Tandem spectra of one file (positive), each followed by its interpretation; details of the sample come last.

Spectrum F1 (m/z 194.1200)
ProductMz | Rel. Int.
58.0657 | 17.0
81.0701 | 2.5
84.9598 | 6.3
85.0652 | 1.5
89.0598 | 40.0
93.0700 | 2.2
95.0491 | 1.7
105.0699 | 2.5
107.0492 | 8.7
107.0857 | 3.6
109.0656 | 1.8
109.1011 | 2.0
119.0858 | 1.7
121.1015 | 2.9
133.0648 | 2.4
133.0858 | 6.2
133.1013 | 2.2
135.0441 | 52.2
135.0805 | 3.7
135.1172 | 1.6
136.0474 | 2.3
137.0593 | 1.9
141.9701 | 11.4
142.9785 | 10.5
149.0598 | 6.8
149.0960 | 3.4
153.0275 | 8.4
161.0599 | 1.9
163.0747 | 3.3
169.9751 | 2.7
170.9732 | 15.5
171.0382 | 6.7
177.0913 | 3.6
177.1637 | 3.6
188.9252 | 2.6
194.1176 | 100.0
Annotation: Likely formula C11H15NO2 ([M+H]+, ion C11H16NO2+). Estimated probability 0.84. Retention 0.0 min.
Peak assignments: 194.1176: C11H16NO2+ precursor; 177.0913: C11H13O2+ (NH3 lost); 163.0747: C10H11O2+ (CH5N lost); 149.0960: C10H13O+ (CH3NO lost); 149.0598: C9H9O2+ (C2H7N lost); 135.0805: C9H11O+ (C2H5NO lost); 135.0441: C8H7O2+ (C3H9N lost); 133.1013: C10H13+ (CH3NO2 lost); 133.0648: C9H9O+ (C2H7NO lost); 107.0857: C8H11+ (C3H5NO2 lost); 107.0492: C7H7O+ (C4H9NO lost); 105.0699: C8H9+ (C3H7NO2 lost); 93.0700: C7H9+; 81.0701: C6H9+; 58.0657: C3H8N+

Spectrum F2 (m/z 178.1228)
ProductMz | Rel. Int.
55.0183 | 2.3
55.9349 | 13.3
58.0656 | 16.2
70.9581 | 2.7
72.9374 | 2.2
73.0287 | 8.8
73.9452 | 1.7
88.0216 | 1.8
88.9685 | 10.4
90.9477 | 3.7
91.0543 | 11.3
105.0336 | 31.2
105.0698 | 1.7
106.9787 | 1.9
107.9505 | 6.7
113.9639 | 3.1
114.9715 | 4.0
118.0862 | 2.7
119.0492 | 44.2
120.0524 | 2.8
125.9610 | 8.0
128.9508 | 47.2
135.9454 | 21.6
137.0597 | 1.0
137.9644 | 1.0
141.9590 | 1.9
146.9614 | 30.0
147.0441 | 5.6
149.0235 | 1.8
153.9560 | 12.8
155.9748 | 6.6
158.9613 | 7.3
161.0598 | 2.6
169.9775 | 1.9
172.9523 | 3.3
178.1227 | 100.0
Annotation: Likely formula C11H16NO ([M]+, ion C11H16NO+). Retention 0.1 min.

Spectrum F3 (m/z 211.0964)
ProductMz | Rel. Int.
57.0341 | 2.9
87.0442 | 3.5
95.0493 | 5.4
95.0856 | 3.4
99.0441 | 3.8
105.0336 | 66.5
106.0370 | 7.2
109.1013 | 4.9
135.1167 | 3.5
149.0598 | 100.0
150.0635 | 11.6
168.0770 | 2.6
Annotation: Tentatively 2-(2-Hydroxyethoxy)ethyl benzoate, O=C(OCCOCCO)c1ccccc1 or a related isomer (C11H14O4, [M+H]+). Estimated probability 0.52. Retention 0.2 min.
Ranked candidates for C11H14O4 [M+H]+: 2-(2-Hydroxyethoxy)ethyl benzoate, O=C(OCCOCCO)c1ccccc1 43%; something else 57%
Peak assignments: 149.0598: C9H9O2+ (C2H6O2 lost); 109.1013: C8H13+; 105.0336: C7H5O+; 95.0493: C6H7O+

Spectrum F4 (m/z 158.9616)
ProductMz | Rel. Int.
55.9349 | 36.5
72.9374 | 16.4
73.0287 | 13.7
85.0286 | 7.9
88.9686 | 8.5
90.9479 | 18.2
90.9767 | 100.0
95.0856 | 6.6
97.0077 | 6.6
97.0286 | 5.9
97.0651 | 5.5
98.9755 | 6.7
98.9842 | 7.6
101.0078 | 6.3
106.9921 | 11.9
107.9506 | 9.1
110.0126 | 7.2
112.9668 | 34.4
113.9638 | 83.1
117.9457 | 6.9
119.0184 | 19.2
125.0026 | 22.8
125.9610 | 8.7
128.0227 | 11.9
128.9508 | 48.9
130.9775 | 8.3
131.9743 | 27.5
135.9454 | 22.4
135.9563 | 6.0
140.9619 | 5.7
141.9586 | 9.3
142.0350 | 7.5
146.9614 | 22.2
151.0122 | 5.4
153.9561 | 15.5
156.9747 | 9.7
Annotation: Reads as inorganic or metal-containing ion. Estimated probability 0.80. Retention 0.2 min.

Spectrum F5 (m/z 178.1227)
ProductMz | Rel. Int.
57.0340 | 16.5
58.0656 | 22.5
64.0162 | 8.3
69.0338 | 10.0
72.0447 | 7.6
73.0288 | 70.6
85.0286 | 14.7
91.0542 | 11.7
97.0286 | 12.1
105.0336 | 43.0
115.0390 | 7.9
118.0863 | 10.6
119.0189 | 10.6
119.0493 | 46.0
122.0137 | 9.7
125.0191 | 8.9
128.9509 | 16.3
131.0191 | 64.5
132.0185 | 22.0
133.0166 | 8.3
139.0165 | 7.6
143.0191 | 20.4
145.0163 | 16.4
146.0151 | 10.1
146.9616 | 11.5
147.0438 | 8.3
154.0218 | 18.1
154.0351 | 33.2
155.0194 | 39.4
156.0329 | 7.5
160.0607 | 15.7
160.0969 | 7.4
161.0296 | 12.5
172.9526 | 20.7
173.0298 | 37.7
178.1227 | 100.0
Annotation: Ion formula probably C11H16NO+. Some main peaks are unassigned, so the spectrum may be mixed. Retention 0.2 min.

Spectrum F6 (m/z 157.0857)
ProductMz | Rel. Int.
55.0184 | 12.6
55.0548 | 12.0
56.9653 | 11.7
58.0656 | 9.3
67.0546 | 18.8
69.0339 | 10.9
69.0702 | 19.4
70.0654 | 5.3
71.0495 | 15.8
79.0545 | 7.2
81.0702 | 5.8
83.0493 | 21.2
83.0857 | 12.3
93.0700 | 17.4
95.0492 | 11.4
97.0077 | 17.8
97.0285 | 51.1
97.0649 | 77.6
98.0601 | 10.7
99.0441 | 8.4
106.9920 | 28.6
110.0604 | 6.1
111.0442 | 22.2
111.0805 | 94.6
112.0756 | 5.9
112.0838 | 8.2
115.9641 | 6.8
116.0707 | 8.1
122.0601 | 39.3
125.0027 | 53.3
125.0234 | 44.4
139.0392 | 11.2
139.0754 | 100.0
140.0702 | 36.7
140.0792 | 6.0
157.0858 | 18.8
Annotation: Likely formula C8H12O3 ([M+H]+, ion C8H13O3+). Estimated probability 0.74. Retention 0.5 min.
Ranked candidates for C8H12O3 [M+H]+: 6-(2-oxopropyl)oxan-2-one, CC(=O)CC1CCCC(=O)O1 7%; 5-butanoyloxolan-2-one, CCCC(=O)C1CCC(=O)O1 5%; 3-(3-oxobutyl)oxolan-2-one, CC(=O)CCC1CCOC1=O 3%; something else 85%
Peak assignments: 157.0858: C8H13O3+ precursor; 139.0754: C8H11O2+ (H2O lost); 111.0805: C7H11O+ (CH2O2 lost); 111.0442: C6H7O2+ (C2H6O lost); 99.0441: C5H7O2+ (C3H6O lost); 97.0649: C6H9O+ (C2H4O2 lost); 97.0285: C5H5O2+ (C3H8O lost); 95.0492: C6H7O+ (C2H6O2 lost); 93.0700: C7H9+ (CH2O2 + H2O lost); 83.0857: C6H11+ (C2H2O3 lost); 83.0493: C5H7O+ (C3H6O2 lost); 81.0702: C6H9+ (C2H4O3 lost); 79.0545: C6H7+ (C2H6O3 lost); 71.0495: C4H7O+ (C4H6O2 lost); 69.0702: C5H9+ (C3H4O3 lost); 69.0339: C4H5O+ (C4H8O2 lost); 67.0546: C5H7+ (C3H6O3 lost); 55.0548: C4H7+; 55.0184: C3H3O+

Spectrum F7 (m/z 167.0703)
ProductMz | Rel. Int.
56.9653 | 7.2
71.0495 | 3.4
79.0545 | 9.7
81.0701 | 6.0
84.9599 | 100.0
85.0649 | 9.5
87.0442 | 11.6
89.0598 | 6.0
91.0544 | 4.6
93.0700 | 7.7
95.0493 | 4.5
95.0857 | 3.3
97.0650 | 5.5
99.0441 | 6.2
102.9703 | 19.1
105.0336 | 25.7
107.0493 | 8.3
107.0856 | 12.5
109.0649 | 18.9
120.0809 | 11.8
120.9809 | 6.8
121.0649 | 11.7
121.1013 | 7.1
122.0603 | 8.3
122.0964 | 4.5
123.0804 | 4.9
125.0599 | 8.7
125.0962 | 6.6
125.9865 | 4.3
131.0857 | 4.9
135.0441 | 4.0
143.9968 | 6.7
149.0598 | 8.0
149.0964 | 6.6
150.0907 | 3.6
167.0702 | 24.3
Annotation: Neutral losses: CH2O2 to 121.0649. Small ions: 107.0856 C8H11+, 93.0700 C7H9+, 89.0598 C4H9O2+, 87.0442 C4H7O2+, 81.0701 C6H9+, 79.0545 C6H7+. Retention 0.5 min.

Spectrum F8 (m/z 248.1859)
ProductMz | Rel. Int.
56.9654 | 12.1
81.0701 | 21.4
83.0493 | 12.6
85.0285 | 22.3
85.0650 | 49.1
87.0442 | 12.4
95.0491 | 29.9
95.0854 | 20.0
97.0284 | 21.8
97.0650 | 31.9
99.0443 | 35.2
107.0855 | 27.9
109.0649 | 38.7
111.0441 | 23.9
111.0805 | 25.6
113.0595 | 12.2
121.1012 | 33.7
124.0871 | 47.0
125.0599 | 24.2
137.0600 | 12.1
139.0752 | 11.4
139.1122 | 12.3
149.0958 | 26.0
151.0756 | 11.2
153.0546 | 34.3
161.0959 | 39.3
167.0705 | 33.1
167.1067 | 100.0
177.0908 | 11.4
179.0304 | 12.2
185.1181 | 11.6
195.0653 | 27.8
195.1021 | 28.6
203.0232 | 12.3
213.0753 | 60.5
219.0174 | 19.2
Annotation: Ion formula probably C12H26NO4+. Estimated probability 0.65. Retention 0.6 min.
Peak assignments: 185.1181: C10H17O3+ (C2H9NO lost); 167.1067: C10H15O2+ (C2H11NO2 lost); 149.0958: C10H13O+ (C2H13NO3 lost); 139.1122: C9H15O+; 125.0599: C7H9O2+; 113.0595: C6H9O2+; 111.0805: C7H11O+; 111.0441: C6H7O2+; 109.0649: C7H9O+; 107.0855: C8H11+; 99.0443: C5H7O2+; 97.0650: C6H9O+; 97.0284: C5H5O2+; 95.0854: C7H11+; 95.0491: C6H7O+; 87.0442: C4H7O2+; 85.0650: C5H9O+; 85.0285: C4H5O2+; 83.0493: C5H7O+; 81.0701: C6H9+

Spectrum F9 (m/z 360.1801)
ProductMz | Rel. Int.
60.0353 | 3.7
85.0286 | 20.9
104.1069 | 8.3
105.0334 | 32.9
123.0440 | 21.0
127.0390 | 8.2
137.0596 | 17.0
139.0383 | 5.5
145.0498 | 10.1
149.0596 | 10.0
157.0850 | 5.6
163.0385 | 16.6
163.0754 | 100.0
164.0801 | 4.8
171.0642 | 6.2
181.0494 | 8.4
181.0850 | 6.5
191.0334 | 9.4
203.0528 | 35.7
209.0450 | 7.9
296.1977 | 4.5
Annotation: Ion formula probably C20H26NO5+. Estimated probability 0.87. Retention 0.6 min.
Peak assignments: 209.0450: C10H9O5+; 191.0334: C10H7O4+; 181.0850: C10H13O3+; 181.0494: C9H9O4+; 171.0642: C8H11O4+; 163.0754: C10H11O2+; 163.0385: C9H7O3+; 157.0850: C8H13O3+; 149.0596: C9H9O2+; 145.0498: C6H9O4+; 139.0383: C7H7O3+; 137.0596: C8H9O2+; 127.0390: C6H7O3+; 123.0440: C7H7O2+; 105.0334: C7H5O+; 104.1069: C5H14NO+; 85.0286: C4H5O2+

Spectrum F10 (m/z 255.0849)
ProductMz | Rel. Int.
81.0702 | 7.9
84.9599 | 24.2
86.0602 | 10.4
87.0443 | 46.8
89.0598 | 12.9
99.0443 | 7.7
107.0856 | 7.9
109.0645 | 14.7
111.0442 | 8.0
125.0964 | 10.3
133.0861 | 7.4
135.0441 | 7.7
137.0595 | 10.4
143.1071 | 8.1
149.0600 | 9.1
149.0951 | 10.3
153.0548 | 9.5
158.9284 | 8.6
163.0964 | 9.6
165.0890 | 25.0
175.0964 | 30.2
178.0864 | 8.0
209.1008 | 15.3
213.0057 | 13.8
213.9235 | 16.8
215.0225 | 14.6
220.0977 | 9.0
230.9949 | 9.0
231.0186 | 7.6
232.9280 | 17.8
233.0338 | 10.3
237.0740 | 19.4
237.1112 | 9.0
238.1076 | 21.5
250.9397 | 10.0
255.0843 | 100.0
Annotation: Ion formula probably C10H16NaO6+. Estimated probability 0.53. Retention 0.6 min.
Peak assignments: 255.0843: C10H16NaO6+ precursor; 237.0740: C10H14NaO5+ (H2O lost); 175.0964: C8H15O4+ (C2HNaO2 lost); 165.0890: C8H14NaO2+ (C2H2O4 lost); 163.0964: C7H15O4+ (C3HNaO2 lost); 153.0548: C8H9O3+; 149.0600: C9H9O2+; 143.1071: C8H15O2+; 137.0595: C8H9O2+; 135.0441: C8H7O2+; 133.0861: C6H13O3+; 111.0442: C6H7O2+; 109.0645: C7H9O+; 107.0856: C8H11+; 99.0443: C5H7O2+; 89.0598: C4H9O2+; 87.0443: C4H7O2+; 81.0702: C6H9+

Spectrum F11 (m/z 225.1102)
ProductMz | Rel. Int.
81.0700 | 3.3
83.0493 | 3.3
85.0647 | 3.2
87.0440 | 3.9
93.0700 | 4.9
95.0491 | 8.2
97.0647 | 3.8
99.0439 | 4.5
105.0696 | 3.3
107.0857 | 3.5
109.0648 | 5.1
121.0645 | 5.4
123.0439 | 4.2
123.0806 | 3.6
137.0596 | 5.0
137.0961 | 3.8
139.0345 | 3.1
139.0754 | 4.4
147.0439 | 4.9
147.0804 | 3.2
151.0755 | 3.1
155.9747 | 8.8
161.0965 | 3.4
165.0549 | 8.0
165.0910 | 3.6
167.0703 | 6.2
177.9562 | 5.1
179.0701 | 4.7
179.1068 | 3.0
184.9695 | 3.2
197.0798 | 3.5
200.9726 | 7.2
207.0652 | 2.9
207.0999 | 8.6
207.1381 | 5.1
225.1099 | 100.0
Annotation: Likely formula C10H18O4 ([M+Na]+, ion C10H18NaO4+). This scan alone may not settle the call. Estimated probability 0.76. Retention 0.7 min.
Peak assignments: 225.1099: C10H18NaO4+ precursor; 207.0999: C10H16NaO3+ (H2O lost); 197.0798: C8H14NaO4+ (C2H4 lost); 165.0910: C10H13O2+ (H5NaO2 lost); 151.0755: C9H11O2+ (CH7NaO2 lost); 147.0804: C10H11O+ (H7NaO3 lost); 139.0754: C8H11O2+ (C2H7NaO2 lost); 137.0961: C9H13O+ (CH5NaO3 lost); 137.0596: C8H9O2+ (C2H9NaO2 lost); 123.0439: C7H7O2+; 121.0645: C8H9O+; 109.0648: C7H9O+; 107.0857: C8H11+; 105.0696: C8H9+; 99.0439: C5H7O2+; 97.0647: C6H9O+; 95.0491: C6H7O+; 93.0700: C7H9+; 87.0440: C4H7O2+; 85.0647: C5H9O+; 83.0493: C5H7O+; 81.0700: C6H9+

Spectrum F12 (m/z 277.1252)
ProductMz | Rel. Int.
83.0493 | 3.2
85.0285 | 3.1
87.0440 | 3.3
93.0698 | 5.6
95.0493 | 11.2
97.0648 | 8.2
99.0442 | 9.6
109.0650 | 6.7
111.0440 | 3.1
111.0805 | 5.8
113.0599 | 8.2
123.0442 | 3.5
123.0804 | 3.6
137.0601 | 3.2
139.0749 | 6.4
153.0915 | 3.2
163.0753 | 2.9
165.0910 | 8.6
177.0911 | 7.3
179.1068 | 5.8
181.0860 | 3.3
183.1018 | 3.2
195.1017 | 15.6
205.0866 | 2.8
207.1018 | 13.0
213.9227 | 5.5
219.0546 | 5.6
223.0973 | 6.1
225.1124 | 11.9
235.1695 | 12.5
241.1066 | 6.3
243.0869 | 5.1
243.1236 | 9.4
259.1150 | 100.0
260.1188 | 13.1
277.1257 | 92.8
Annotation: Likely formula C10H22O7 ([M+Na]+, ion C10H22NaO7+). This scan alone may not settle the call. Estimated probability 0.81. Retention 0.7 min.
Peak assignments: 277.1257: C10H22NaO7+ precursor; 259.1150: C10H20NaO6+ (H2O lost); 139.0749: C8H11O2+; 113.0599: C6H9O2+; 111.0805: C7H11O+; 109.0650: C7H9O+; 99.0442: C5H7O2+; 97.0648: C6H9O+; 95.0493: C6H7O+; 93.0698: C7H9+

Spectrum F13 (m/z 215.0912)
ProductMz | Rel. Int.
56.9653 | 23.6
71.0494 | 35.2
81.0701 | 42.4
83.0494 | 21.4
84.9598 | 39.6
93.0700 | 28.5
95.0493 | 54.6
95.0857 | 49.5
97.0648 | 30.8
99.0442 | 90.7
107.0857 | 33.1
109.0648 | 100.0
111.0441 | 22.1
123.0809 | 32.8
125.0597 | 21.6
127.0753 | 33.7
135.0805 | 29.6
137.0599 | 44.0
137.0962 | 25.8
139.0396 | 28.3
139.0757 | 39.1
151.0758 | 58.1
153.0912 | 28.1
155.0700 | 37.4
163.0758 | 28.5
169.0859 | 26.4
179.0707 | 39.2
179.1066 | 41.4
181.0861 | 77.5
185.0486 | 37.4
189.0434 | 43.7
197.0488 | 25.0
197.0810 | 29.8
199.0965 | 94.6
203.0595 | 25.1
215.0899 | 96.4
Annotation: Likely formula C10H14O5 ([M+H]+, ion C10H15O5+). This scan alone may not settle the call. Estimated probability 0.76. Retention 0.7 min.
Peak assignments: 215.0899: C10H15O5+ precursor; 197.0810: C10H13O4+ (H2O lost); 179.0707: C10H11O3+ (2 H2O lost); 169.0859: C9H13O3+ (CH2O2 lost); 155.0700: C8H11O3+ (C2H4O2 lost); 153.0912: C9H13O2+ (CH2O3 lost); 151.0758: C9H11O2+ (CH2O2 + H2O lost); 139.0757: C8H11O2+ (C2H4O3 lost); 139.0396: C7H7O3+ (C3H8O2 lost); 137.0962: C9H13O+ (CH2O4 lost); 137.0599: C8H9O2+ (C2H6O3 lost); 135.0805: C9H11O+ (CH4O4 lost); 127.0753: C7H11O2+ (C3H4O3 lost); 125.0597: C7H9O2+ (C3H6O3 lost); 111.0441: C6H7O2+; 109.0648: C7H9O+; 107.0857: C8H11+; 99.0442: C5H7O2+; 97.0648: C6H9O+; 95.0857: C7H11+; 95.0493: C6H7O+; 93.0700: C7H9+; 83.0494: C5H7O+; 81.0701: C6H9+; 71.0494: C4H7O+

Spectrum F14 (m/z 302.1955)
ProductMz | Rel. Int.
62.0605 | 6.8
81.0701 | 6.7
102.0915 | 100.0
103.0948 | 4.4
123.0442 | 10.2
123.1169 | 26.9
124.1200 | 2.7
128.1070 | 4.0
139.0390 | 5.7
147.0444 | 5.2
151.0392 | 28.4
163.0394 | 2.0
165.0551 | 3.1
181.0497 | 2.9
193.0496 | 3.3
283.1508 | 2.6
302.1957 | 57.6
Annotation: [M+H]+ of C15H27NO5, probably CC1(C)CC(OC(=O)CCC(=O)O)CC(C)(C)N1CCO. Estimated probability 0.71. Retention 0.7 min.
Ranked candidates for C15H27NO5 [M+H]+: CC1(C)CC(OC(=O)CCC(=O)O)CC(C)(C)N1CCO 71%; something else 29%
Peak assignments: 302.1957: C15H28NO5+ precursor; 151.0392: C8H7O3+; 147.0444: C9H7O2+; 139.0390: C7H7O3+; 128.1070: C7H14NO+; 123.1169: C9H15+; 123.0442: C7H7O2+; 102.0915: C5H12NO+; 81.0701: C6H9+; 62.0605: C2H8NO+

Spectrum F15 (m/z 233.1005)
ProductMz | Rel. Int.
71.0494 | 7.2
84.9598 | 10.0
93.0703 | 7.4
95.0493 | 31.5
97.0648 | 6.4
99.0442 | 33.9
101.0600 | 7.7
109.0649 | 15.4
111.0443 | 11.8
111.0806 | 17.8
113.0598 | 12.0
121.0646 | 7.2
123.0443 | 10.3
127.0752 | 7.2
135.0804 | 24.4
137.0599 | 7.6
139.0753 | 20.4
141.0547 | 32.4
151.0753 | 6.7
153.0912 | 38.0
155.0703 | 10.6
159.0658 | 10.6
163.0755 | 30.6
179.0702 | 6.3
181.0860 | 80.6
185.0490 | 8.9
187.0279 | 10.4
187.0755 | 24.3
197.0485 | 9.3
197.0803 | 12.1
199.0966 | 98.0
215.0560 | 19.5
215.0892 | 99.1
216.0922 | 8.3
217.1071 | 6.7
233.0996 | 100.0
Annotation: Neutral losses: H2O to 215.0892, 2 H2O to 197.0803. Small ions: 93.0703 C7H9+. Retention 0.8 min.

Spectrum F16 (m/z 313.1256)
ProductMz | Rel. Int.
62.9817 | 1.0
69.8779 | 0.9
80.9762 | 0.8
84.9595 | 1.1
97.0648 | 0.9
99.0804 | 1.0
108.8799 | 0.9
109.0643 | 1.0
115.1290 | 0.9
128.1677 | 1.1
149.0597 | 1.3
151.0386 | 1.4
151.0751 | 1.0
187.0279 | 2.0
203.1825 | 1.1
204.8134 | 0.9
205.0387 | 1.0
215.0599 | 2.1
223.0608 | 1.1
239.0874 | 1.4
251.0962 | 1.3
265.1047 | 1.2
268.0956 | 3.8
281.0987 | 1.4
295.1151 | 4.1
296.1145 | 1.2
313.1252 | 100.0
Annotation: Ion formula probably C13H22NaO7+. Retention 0.8 min.

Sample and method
Source: Homo sapiens
Instrument: Q Exactive
Method: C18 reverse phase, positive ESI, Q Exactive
Extract: ethanol-water (9:1)
Material: arm skin swab
Time: day 5
